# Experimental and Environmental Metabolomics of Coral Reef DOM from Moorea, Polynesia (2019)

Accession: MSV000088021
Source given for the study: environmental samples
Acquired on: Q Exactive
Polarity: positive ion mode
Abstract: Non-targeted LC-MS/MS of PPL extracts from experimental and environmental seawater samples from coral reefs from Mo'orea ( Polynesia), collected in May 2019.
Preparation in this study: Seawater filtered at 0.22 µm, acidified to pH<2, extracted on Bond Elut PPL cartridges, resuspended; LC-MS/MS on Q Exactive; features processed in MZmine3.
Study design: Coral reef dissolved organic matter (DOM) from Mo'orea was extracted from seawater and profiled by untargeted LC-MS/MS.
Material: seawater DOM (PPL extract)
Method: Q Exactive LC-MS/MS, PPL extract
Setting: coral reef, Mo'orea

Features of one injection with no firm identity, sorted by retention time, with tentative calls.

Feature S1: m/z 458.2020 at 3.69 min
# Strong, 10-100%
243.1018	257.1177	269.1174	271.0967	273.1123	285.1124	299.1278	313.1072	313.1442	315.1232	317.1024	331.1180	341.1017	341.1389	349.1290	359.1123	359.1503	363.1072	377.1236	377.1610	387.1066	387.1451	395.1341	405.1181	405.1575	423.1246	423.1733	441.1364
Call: Likely formula C21H28O10 ([M+NH4]+, ion C21H32NO10+). Confidence 0.97.
Assigned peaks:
243.1018 = C15H15O3+
299.1278 = C18H19O4+
313.1072 = C18H17O5+
313.1442 = C19H21O4+
315.1232 = C18H19O5+
331.1180 = C18H19O6+
341.1017 = C19H17O6+
341.1389 = C20H21O5+
349.1290 = C18H21O7+
359.1123 = C19H19O7+
359.1503 = C20H23O6+
363.1072 = C18H19O8+
377.1236 = C19H21O8+
387.1451 = C21H23O7+
395.1341 = C19H23O9+

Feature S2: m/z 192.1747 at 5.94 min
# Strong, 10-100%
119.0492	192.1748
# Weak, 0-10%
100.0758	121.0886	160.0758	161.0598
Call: Ion formula probably C13H22N+.

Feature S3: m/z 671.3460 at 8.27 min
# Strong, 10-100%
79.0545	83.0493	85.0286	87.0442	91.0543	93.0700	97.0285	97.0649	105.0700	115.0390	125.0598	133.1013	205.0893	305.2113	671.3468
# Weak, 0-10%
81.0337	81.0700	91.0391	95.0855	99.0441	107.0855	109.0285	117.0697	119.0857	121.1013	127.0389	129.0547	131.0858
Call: By mass alone: 133.1013 C10H13+, 131.0858 C10H11+, 129.0547 C6H9O3+, 127.0389 C6H7O3+, 125.0598 C7H9O2+, 121.1013 C9H13+, 119.0857 C9H11+, 117.0697 C9H9+, 115.0390 C5H7O3+, 109.0285 C6H5O2+, 107.0855 C8H11+, 105.0700 C8H9+, 99.0441 C5H7O2+, 97.0649 C6H9O+, 97.0285 C5H5O2+, 95.0855 C7H11+, 93.0700 C7H9+, 91.0543 C7H7+, 91.0391 C3H7O3+, 87.0442 C4H7O2+, 85.0286 C4H5O2+, 83.0493 C5H7O+, 81.0700 C6H9+, 81.0337 C5H5O+, 79.0545 C6H7+. Commonly read as 91.0543 (benzyl or tropylium), though other structures fit. No confident formula. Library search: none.

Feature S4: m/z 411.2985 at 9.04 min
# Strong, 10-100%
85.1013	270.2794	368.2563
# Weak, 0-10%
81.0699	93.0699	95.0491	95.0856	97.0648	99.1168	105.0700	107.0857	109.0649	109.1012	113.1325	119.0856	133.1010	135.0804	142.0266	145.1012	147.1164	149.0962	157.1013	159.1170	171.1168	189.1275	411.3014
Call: Likely formula C19H43N2O5P ([M+H]+, ion C19H44N2O5P+). Confidence 0.84.
Assigned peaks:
85.1013 = C6H13+
107.0857 = C8H11+
142.0266 = C2H9NO4P+
270.2794 = C17H36NO+
368.2563 = C17H39NO5P+
411.3014 = C19H44N2O5P+ precursor
Possible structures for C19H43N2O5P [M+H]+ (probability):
CCCCCCCCCCCCCCOCC(N)COP(=O)(O)OCCN (in silico) 0.16
none of these 0.84

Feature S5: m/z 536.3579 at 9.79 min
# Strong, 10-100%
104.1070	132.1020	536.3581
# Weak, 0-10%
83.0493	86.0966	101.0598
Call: Composition C30H50NO7+; not identified further. A better scan would help confirm this. Confidence 0.97.
Assigned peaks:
83.0493 = C5H7O+
104.1070 = C5H14NO+
132.1020 = C6H14NO2+
536.3581 = C30H50NO7+ precursor

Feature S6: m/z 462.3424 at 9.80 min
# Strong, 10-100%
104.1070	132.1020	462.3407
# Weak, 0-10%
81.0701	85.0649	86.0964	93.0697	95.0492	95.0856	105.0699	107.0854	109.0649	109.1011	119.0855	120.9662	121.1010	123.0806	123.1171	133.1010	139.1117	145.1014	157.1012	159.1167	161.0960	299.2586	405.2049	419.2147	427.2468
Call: Tentatively LDGCC 14:0, CCCCCCCCCCCCCC(=O)OCC(O)COC(OCC[N+](C)(C)C)C(=O)[O-] or a related isomer (C24H47NO7, [M+H]+). Confidence 0.64.
Assigned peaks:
95.0856 = C7H11+
104.1070 = C5H14NO+
107.0854 = C8H11+
109.1011 = C8H13+
132.1020 = C6H14NO2+
139.1117 = C9H15O+
462.3407 = C24H48NO7+ precursor
Possible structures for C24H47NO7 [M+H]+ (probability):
LDGCC 14:0, CCCCCCCCCCCCCC(=O)OCC(O)COC(OCC[N+](C)(C)C)C(=O)[O-] 0.43
none of these 0.57

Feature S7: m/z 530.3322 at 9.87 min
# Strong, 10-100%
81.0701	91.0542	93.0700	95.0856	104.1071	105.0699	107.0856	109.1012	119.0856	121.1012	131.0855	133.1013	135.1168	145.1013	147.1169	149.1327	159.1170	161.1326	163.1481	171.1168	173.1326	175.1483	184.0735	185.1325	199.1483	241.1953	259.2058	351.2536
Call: Tentative formulas, best first: C27H48NO9+ 0.86. If C27H48NO9+: peaks explained: 351.2536 C21H35O4+, 259.2058 C18H27O+, 241.1953 C18H25+, 199.1483 C15H19+, 185.1325 C14H17+, 175.1483 C13H19+, 173.1326 C13H17+, 171.1168 C13H15+, 163.1481 C12H19+, 161.1326 C12H17+, 159.1170 C12H15+, 149.1327 C11H17+, 147.1169 C11H15+, 145.1013 C11H13+, 135.1168 C10H15+, 133.1013 C10H13+, 131.0855 C10H11+, 121.1012 C9H13+, 119.0856 C9H11+, 109.1012 C8H13+, 107.0856 C8H11+, 105.0699 C8H9+, 95.0856 C7H11+, 93.0700 C7H9+, 91.0542 C7H7+, 81.0701 C6H9+. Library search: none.

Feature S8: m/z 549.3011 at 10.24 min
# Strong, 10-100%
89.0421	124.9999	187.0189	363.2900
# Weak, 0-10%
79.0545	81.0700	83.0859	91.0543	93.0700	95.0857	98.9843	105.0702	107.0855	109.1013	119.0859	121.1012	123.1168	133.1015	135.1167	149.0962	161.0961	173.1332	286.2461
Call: By mass alone: 95.0857 C7H11+, 81.0700 C6H9+. Tentative formulas, best first: C27H50O7PS+ 0.12. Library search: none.

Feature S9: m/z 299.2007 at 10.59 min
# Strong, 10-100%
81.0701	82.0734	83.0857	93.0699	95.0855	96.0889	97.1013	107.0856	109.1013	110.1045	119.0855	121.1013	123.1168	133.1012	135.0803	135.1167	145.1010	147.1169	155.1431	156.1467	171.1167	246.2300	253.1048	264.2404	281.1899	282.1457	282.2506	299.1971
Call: Losses from the precursor: H2O to 281.1899. By mass alone: 171.1167 C13H15+, 155.1431 C10H19O+, 147.1169 C11H15+, 145.1010 C11H13+, 135.1167 C10H15+, 135.0803 C9H11O+, 133.1012 C10H13+, 123.1168 C9H15+, 121.1013 C9H13+, 119.0855 C9H11+, 109.1013 C8H13+, 107.0856 C8H11+, 97.1013 C7H13+, 95.0855 C7H11+, 93.0699 C7H9+, 83.0857 C6H11+, 81.0701 C6H9+. No confident formula. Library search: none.

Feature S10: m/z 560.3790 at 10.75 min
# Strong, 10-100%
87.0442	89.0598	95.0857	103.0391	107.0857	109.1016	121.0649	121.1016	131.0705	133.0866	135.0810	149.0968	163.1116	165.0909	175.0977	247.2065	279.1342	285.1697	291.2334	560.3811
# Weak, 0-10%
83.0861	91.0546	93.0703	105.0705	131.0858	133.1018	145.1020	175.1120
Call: Tentatively CCCCCCCCCc1ccc(OCCOCCOCCOCCOCCOCCOCC(=O)O)cc1 or a related isomer (C29H50O9, [M+NH4]+). A better scan would help confirm this. Confidence 0.52.
Assigned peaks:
83.0861 = C6H11+
87.0442 = C4H7O2+
89.0598 = C4H9O2+
91.0546 = C7H7+
93.0703 = C7H9+
95.0857 = C7H11+
103.0391 = C4H7O3+
105.0705 = C8H9+
107.0857 = C8H11+
109.1016 = C8H13+
121.0649 = C8H9O+
121.1016 = C9H13+
131.0705 = C6H11O3+
131.0858 = C10H11+
133.0866 = C6H13O3+
133.1018 = C10H13+
135.0810 = C9H11O+
145.1020 = C11H13+
149.0968 = C10H13O+
163.1116 = C11H15O+
165.0909 = C10H13O2+
175.1120 = C12H15O+
247.2065 = C17H27O+
285.1697 = C15H25O5+
560.3811 = C29H54NO9+ precursor
Possible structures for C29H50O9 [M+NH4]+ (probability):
CCCCCCCCCc1ccc(OCCOCCOCCOCCOCCOCCOCC(=O)O)cc1 0.32
CCC(C)CCC(CC)c1ccc(OCCOCCOCCOCCOCCOCCOCC(=O)O)cc1 0.07
none of these 0.61

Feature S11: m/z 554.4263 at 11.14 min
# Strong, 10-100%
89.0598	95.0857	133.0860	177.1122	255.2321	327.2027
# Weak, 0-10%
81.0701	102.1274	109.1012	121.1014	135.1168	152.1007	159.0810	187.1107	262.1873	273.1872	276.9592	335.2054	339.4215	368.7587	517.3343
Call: Tentatively CCCCCCCCCCCCCC(=O)OCCOCCOCCOCCOCCOCCOCCO or a related isomer (C28H56O9, [M+NH4]+). Class: Fatty Acyls. Confidence 0.61.
Assigned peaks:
81.0701 = C6H9+
89.0598 = C4H9O2+
95.0857 = C7H11+
109.1012 = C8H13+
121.1014 = C9H13+
133.0860 = C6H13O3+
135.1168 = C10H15+
159.0810 = C11H11O+
177.1122 = C8H17O4+
255.2321 = C16H31O2+
Possible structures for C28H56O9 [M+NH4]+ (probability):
CCCCCCCCCCCCCC(=O)OCCOCCOCCOCCOCCOCCOCCO 0.61
none of these 0.39
